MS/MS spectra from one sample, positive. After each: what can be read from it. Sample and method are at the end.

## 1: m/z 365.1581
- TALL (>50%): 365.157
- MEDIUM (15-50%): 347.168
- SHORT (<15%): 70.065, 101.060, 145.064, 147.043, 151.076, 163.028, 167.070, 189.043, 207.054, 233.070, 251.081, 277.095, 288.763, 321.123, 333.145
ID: Ion formula probably C14H30KO8+. This ion alone may not settle the call. Retention 2.2 min.

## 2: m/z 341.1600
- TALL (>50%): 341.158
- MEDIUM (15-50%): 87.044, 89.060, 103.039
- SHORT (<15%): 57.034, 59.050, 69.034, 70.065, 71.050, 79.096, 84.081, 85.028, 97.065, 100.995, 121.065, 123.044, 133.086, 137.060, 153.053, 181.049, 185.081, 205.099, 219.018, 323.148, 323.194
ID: Ranked ion formulas (unconfirmed): C17H25O7+ 0.87. The first would be C17H24O7 as [M+H]+. If C17H25O7+: peaks explained: 323.148 C17H23O6+, 185.081 C9H13O4+, 181.049 C9H9O4+, 137.060 C8H9O2+, 123.044 C7H7O2+, 121.065 C8H9O+, 103.039 C4H7O3+, 97.065 C6H9O+, 89.060 C4H9O2+, 87.044 C4H7O2+, 85.028 C4H5O2+, 71.050 C4H7O+, 69.034 C4H5O+, 59.050 C3H7O+, 57.034 C3H5O+. Retention 2.2 min.

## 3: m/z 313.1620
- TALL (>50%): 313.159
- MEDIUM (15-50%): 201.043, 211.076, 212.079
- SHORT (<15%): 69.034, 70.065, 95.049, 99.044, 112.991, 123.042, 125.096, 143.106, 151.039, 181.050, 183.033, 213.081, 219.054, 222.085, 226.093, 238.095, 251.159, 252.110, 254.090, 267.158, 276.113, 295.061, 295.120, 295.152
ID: Losses from the precursor: H2O to 295.152, C3H9N to 254.090. Low-mass fragments fit 99.044 C5H7O2+, 95.049 C6H7O+, 70.065 C4H8N+, 69.034 C4H5O+. Retention 2.2 min.

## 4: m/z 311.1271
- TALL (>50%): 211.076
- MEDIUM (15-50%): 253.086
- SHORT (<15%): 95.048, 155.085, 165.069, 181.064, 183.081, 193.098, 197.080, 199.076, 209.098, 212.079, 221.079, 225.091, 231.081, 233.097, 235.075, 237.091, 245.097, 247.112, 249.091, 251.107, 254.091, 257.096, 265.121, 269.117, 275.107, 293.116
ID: C19H19O4+; most likely C19H18O4 as [M+H]+. No structure assigned. (p = 0.80). Retention 2.3 min.
Ranked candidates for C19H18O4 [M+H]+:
11% O=C1CCc2ccc(O)c(c2)-c2cc(ccc2O)CCC(=O)C1 (in silico)
6% O=C1C=CC(O)Cc2ccc(O)c(c2)-c2cc(ccc2O)CC1
83% something else
Peak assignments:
275.107: C19H15O2+ (loss of 2 H2O)
253.086: C16H13O3+ (loss of C3H6O)
251.107: C17H15O2+ (loss of C2H4O2)
237.091: C16H13O2+ (loss of C3H6O2)
225.091: C15H13O2+ (loss of C4H6O2)
211.076: C14H11O2+
183.081: C13H11O+

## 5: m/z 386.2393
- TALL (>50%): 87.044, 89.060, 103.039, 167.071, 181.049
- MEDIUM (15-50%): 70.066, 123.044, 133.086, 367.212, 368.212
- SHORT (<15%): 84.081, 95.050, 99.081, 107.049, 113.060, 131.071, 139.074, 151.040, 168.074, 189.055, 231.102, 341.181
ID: Ion formula probably C16H36NO9+. A better scan would help confirm this. (p = 0.62). Retention 2.3 min.
Peak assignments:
341.181: C14H29O9+ (loss of C2H7N)
189.055: C11H9O3+
181.049: C9H9O4+
167.071: C9H11O3+
151.040: C8H7O3+
131.071: C6H11O3+
123.044: C7H7O2+
113.060: C6H9O2+
107.049: C7H7O+
103.039: C4H7O3+
99.081: C6H11O+
95.050: C6H7O+
89.060: C4H9O2+
87.044: C4H7O2+

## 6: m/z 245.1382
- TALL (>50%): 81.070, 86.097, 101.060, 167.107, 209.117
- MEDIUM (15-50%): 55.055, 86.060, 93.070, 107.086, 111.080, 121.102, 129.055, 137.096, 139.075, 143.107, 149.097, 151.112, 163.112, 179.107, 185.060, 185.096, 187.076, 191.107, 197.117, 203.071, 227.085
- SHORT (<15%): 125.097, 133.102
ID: Losses from the precursor: 2 H2O to 209.117, 3 H2O to 191.107. Low-mass fragments fit 151.112 C10H15O+, 143.107 C8H15O2+, 137.096 C9H13O+, 129.055 C6H9O3+, 111.080 C7H11O+, 107.086 C8H11+, 101.060 C5H9O2+, 93.070 C7H9+, 86.097 C5H12N+, 86.060 C4H8NO+, 81.070 C6H9+, 55.055 C4H7+. Retention 2.3 min.

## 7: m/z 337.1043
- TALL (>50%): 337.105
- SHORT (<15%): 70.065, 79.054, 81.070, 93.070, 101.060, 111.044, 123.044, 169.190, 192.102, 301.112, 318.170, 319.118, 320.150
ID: Low-mass fragments fit 123.044 C7H7O2+, 111.044 C6H7O2+, 101.060 C5H9O2+, 93.070 C7H9+, 81.070 C6H9+, 79.054 C6H7+, 70.065 C4H8N+. Retention 2.3 min.

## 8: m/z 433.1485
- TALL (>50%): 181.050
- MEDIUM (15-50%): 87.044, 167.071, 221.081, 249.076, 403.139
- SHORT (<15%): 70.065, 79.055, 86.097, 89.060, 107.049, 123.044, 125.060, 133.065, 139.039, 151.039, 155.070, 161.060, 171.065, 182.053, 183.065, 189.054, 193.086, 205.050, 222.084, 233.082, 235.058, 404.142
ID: C22H25O9+; most likely C22H24O9 as [M+H]+. No structure assigned. (p = 0.85). Retention 2.3 min.
Ranked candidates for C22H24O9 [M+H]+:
18% C=C(C(=O)c1cc(OC)c(O)c(OC)c1)C(CO)C(=O)c1cc(OC)c(O)c(OC)c1
9% COc1cc(C2OC(=O)C3C(c4cc(OC)c(O)c(OC)c4)OCC23)cc(OC)c1O (in silico)
73% something else
Peak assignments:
403.139: C21H23O8+ (loss of CH2O)
249.076: C13H13O5+
221.081: C12H13O4+
193.086: C11H13O3+
181.050: C9H9O4+
167.071: C9H11O3+
161.060: C10H9O2+
155.070: C8H11O3+
123.044: C7H7O2+
107.049: C7H7O+
87.044: C4H7O2+

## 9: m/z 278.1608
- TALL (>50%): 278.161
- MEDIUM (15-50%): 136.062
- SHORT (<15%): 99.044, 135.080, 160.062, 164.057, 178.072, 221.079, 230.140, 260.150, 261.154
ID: Ion formula probably C13H20N5O2+. (p = 0.51). Retention 2.3 min.
Ranked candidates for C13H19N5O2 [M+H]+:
11% CCCC=CC(O)C(CO)n1cnc2c(N)ncnc21 (in silico)
89% something else
Peak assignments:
278.161: C13H20N5O2+ (precursor)
260.150: C13H18N5O+ (loss of H2O)
230.140: C12H16N5+ (loss of CH4O2)
178.072: C7H8N5O+
164.057: C6H6N5O+
160.062: C7H6N5+
136.062: C5H6N5+

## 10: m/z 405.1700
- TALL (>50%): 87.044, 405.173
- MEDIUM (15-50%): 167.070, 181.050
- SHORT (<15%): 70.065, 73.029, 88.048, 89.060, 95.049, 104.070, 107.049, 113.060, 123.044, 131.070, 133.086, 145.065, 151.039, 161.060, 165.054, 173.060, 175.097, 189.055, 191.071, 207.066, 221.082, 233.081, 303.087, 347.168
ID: Ranked ion formulas (unconfirmed): C25H25O5+ 0.72. If C25H25O5+: assigned ions: 233.081 C13H13O4+, 221.082 C12H13O4+, 189.055 C11H9O3+, 181.050 C9H9O4+, 167.070 C9H11O3+, 161.060 C10H9O2+, 151.039 C8H7O3+, 131.070 C6H11O3+, 123.044 C7H7O2+, 113.060 C6H9O2+, 107.049 C7H7O+, 95.049 C6H7O+, 87.044 C4H7O2+. Retention 2.3 min.

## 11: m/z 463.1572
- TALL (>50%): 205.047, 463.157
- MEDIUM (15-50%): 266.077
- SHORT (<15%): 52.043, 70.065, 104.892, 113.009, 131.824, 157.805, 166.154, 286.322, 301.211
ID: C21H28NaO10+; most likely C21H28O10 as [M+Na]+. No structure assigned. (p = 0.89). Retention 2.4 min.
Ranked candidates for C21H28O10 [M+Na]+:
39% COc1cc(C(O)C(CO)Oc2c(OC)cc(C(O)C(O)CO)cc2OC)ccc1O
61% something else
Peak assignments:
463.157: C21H28NaO10+ (precursor)
266.077: C11H15NaO6+•
205.047: C9H10NaO4+

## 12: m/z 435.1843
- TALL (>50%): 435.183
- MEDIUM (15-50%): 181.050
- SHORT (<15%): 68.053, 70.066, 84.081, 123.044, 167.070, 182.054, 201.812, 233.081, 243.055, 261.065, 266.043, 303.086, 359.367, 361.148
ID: Low-mass fragments fit 123.044 C7H7O2+, 84.081 C5H10N+, 70.066 C4H8N+. Retention 2.4 min.

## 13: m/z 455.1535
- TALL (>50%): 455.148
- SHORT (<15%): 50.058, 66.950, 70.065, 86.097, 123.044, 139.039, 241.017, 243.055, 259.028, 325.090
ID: Ranked ion formulas (unconfirmed): C20H24N4NaO7+ 0.12. Low-mass fragments fit 123.044 C7H7O2+, 86.097 C5H12N+, 70.065 C4H8N+. Retention 2.4 min.

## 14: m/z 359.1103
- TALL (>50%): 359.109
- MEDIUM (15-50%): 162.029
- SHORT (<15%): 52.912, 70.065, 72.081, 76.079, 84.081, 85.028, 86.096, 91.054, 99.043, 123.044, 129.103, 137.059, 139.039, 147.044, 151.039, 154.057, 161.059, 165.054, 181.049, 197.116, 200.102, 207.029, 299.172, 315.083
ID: Low-mass fragments fit 139.039 C7H7O3+, 129.103 C6H13N2O+, 123.044 C7H7O2+, 91.054 C7H7+, 86.096 C5H12N+, 85.028 C4H5O2+, 84.081 C5H10N+, 72.081 C4H10N+, 70.065 C4H8N+. Retention 2.4 min.

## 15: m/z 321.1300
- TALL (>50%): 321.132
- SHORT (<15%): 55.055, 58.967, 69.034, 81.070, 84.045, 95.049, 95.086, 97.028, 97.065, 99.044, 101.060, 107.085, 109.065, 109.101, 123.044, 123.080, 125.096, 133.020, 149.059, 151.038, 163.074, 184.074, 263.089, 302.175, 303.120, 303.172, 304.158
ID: Losses from the precursor: H2O to 303.120. Low-mass fragments fit 123.044 C7H7O2+, 109.101 C8H13+, 109.065 C7H9O+, 107.085 C8H11+, 101.060 C5H9O2+, 99.044 C5H7O2+, 97.065 C6H9O+, 97.028 C5H5O2+, 95.086 C7H11+, 95.049 C6H7O+, 84.045 C4H6NO+, 81.070 C6H9+, 69.034 C4H5O+, 55.055 C4H7+. Retention 2.4 min.

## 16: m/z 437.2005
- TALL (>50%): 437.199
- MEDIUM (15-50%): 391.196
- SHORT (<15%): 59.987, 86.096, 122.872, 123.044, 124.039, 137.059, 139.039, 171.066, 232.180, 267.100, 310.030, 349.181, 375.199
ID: Ranked ion formulas (unconfirmed): C18H30N4NaO7+ 0.14. Losses from the precursor: CH2O2 to 391.196. Low-mass fragments fit 139.039 C7H7O3+, 124.039 C6H6NO2+, 86.096 C5H12N+. Retention 2.4 min.

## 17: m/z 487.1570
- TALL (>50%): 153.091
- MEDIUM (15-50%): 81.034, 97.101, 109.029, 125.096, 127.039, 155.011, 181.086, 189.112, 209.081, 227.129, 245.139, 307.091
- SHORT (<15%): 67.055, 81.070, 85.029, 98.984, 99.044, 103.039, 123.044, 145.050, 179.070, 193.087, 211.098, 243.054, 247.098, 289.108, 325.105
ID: A weak lead: LPI 9:1;O2, C18H33O14P, [M+H-H2O]+. (p = 0.76). Retention 2.4 min.
Peak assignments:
325.105: C12H22O8P+
289.108: C16H17O5+
247.098: C14H15O4+
245.139: C12H21O5+
227.129: C12H19O4+
211.098: C11H15O4+
209.081: C11H13O4+
189.112: C9H17O4+
181.086: C10H13O3+
155.011: C3H8O5P+
153.091: C9H13O2+
145.050: C6H9O4+
127.039: C6H7O3+
109.029: C6H5O2+
103.039: C4H7O3+
98.984: H4O4P+
97.101: C7H13+
85.029: C4H5O2+
81.034: C5H5O+
67.055: C5H7+

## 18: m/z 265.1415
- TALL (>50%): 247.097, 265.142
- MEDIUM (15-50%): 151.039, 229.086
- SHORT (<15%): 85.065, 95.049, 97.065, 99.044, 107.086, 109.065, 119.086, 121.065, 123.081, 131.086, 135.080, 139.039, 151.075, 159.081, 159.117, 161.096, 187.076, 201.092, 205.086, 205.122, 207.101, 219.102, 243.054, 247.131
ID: Losses from the precursor: H2O to 247.131. Low-mass fragments fit 135.080 C9H11O+, 123.081 C8H11O+, 109.065 C7H9O+, 107.086 C8H11+, 99.044 C5H7O2+, 97.065 C6H9O+, 95.049 C6H7O+, 85.065 C5H9O+. Retention 2.4 min.

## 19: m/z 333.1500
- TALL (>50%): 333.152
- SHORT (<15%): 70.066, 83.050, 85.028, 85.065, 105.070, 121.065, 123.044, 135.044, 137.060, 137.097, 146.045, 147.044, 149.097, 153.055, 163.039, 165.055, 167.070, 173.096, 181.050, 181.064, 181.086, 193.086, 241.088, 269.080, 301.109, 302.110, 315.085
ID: Low-mass fragments fit 153.055 C8H9O3+, 137.097 C9H13O+, 123.044 C7H7O2+, 121.065 C8H9O+, 105.070 C8H9+, 85.065 C5H9O+, 85.028 C4H5O2+, 83.050 C5H7O+, 70.066 C4H8N+. Retention 2.4 min.

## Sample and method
Organism: Homo sapiens
Instrument: Q Exactive
Preparation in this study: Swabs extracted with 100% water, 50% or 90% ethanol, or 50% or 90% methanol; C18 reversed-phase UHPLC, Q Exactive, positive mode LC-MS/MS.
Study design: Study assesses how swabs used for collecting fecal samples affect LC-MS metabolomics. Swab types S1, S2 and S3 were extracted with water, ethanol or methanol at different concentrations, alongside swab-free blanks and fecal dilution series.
This injection: material: feces; swab type: S3; method: C18 RP-UHPLC Q Exactive positive; extract: 90% methanol
Data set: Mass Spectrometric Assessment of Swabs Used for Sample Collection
